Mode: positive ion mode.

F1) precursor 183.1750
VS [above 60% of base peak] at m/z 81.069 [C6H9+ (loss of C6H14O)], 85.099 [C6H13+ (loss of C6H10O)], 95.086 [C7H11+ (loss of C5H12O)].
S [25-60%] at m/z 83.085 [C6H11+ (loss of C6H12O)], 109.103 [C8H13+ (loss of C4H10O)], 183.174 [C12H23O+ (precursor)].
M [5-25%] at m/z 96.089, 97.968, 97.980, 97.994, 99.116 [C7H15+ (loss of C5H8O)], 123.121, 168.101, 170.097.
Best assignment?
Tentatively Dodecanoic acid, CCCCCCCCCCCC(=O)O or a related isomer (C12H24O2, [M+H-H2O]+). Estimated probability 0.61. It comes off at 368 s.
Chance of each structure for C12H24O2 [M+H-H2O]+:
Dodecanoic acid, CCCCCCCCCCCC(=O)O 0.61
other 0.39

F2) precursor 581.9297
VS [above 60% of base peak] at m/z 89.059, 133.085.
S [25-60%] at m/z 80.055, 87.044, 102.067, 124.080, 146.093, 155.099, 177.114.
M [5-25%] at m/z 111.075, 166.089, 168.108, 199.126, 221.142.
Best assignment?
Fragments with one fitting formula: 89.059 C4H9O2+, 87.044 C4H7O2+. It comes off at 264 s.

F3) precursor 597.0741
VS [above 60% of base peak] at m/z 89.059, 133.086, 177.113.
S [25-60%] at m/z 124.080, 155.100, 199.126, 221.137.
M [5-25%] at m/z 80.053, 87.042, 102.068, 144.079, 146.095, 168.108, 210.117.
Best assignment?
Fragments with one fitting formula: 89.059 C4H9O2+, 87.042 C4H7O2+. It comes off at 264 s.

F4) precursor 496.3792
VS [above 60% of base peak] at m/z 184.074.
S [25-60%] at m/z 104.107 [C5H14NO+].
M [5-25%] at m/z 125.000 [C2H6O4P+], 185.077, 478.330.
W [below 5%] at m/z 86.096, 105.110, 258.109, 313.276 [C19H37O3+ (loss of C6H18NO3P)].
Best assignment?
Ion C25H55NO6P+, likely [M+H]+ of C25H54NO6P; structure open. Class: Glycerophospholipids. Estimated probability 0.99. It comes off at 373 s.
Chance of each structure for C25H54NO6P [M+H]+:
1-O-hexadecyl-2-C-methyl-3-phosphatidylcholine, CCCCCCCCCCCCCCCCOCC(C)(O)COP(=O)([O-])OCC[N+](C)(C)C 0.30
1-O-Hexadecyl-2-O-methyl-rac-glycero-3-phosphocholine, CCCCCCCCCCCCCCCCOCC(COP(=O)([O-])OCC[N+](C)(C)C)OC 0.06
other 0.64

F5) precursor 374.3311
VS [above 60% of base peak] at m/z 265.255 [C18H33O+ (loss of C3H11NO3)].
S [25-60%] at m/z 247.247, 266.258, 339.294, 357.309.
M [5-25%] at m/z 83.085 [C6H11+], 95.085 [C7H11+], 121.100 [C9H13+], 123.114, 135.119 [C10H15+], 137.132 [C10H17+], 283.274, 339.225, 357.238.
Which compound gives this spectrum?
Ion formula probably C21H44NO4+. This ion alone may not settle the call. Estimated probability 0.74. It comes off at 432 s.

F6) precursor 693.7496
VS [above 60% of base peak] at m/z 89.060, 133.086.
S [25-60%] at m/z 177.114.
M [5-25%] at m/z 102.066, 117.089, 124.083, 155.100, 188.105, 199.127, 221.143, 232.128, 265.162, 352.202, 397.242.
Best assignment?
Fragments with one fitting formula: 89.060 C4H9O2+. It comes off at 265 s.

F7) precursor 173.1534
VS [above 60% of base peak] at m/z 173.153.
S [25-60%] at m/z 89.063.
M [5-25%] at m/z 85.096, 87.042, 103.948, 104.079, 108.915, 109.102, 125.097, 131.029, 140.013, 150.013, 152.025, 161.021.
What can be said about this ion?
Ion formula probably C10H21O2+. This scan alone may not settle the call. It comes off at 321 s.

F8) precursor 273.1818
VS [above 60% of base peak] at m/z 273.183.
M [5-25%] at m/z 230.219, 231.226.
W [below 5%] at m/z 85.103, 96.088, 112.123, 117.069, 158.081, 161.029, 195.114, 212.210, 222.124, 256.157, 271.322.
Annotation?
Fragments with one fitting formula: 85.103 C6H13+. It comes off at 410 s.

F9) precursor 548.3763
VS [above 60% of base peak] at m/z 184.073, 548.375 [C28H55NO7P+ (precursor)].
M [5-25%] at m/z 125.002, 140.052, 142.948, 154.945, 189.989 [C5H5NO5P+], 424.800, 439.242, 461.254, 516.532, 522.109, 533.440, 546.377.
What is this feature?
Ion formula probably C28H55NO7P+. Class: Glycerophospholipids. Estimated probability 0.77. It comes off at 399 s.

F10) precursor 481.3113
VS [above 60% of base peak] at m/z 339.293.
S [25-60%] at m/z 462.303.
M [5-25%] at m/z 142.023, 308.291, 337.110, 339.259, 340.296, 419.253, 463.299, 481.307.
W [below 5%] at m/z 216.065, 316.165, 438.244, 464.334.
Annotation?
A weak lead: LPE 18:1, C23H46NO7P, [M+H]+. The selected precursor is its M+1 isotope peak. Estimated probability 0.55. It comes off at 374 s.

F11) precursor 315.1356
VS [above 60% of base peak] at m/z 149.060 [C9H9O2+ (loss of C8H10N2O2)].
M [5-25%] at m/z 95.089, 105.031 [C2H5N2O3+], 163.111 [C11H15O+ (loss of C6H4N2O3)], 180.101 [C10H14NO2+ (loss of C7H5NO2)], 196.062 [C9H10NO4+ (loss of C8H9N)].
W [below 5%] at m/z 98.977, 124.076, 156.003, 204.020, 233.077, 240.134, 281.042, 282.939.
Identity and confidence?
Ion formula probably C17H19N2O4+. Estimated probability 0.54. It comes off at 281 s.

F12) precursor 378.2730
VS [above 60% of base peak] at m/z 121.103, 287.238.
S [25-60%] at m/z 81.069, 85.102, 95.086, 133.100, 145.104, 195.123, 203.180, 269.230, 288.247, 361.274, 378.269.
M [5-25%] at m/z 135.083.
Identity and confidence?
Fragments with one fitting formula: 95.086 C7H11+, 85.102 C6H13+. It comes off at 402 s.

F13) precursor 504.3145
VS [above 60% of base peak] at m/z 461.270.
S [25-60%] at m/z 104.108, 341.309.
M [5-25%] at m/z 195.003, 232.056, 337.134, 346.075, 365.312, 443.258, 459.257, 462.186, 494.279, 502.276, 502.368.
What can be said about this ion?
Losses from the precursor: C2H7N to 459.257. Fragments with one fitting formula: 104.108 C5H14NO+. It comes off at 415 s.

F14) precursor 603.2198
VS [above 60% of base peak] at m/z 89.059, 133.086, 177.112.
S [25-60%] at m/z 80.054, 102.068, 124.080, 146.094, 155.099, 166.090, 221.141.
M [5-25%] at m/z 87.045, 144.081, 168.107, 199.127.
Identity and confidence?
Fragments with one fitting formula: 89.059 C4H9O2+, 87.045 C4H7O2+. It comes off at 264 s.

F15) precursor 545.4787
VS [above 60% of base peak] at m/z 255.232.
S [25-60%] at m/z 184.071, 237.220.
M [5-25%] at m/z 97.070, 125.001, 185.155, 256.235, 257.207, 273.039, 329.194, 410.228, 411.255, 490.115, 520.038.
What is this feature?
Unassigned. It comes off at 342 s.

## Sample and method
Organism or sample type: Homo sapiens
MS platform: impact
Time: day 18
Method: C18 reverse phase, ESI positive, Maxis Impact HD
Clinical group: healthy
Extract: ethanol-water (9:1)
Material: feces
Title: Malawi Legume Study
MassIVE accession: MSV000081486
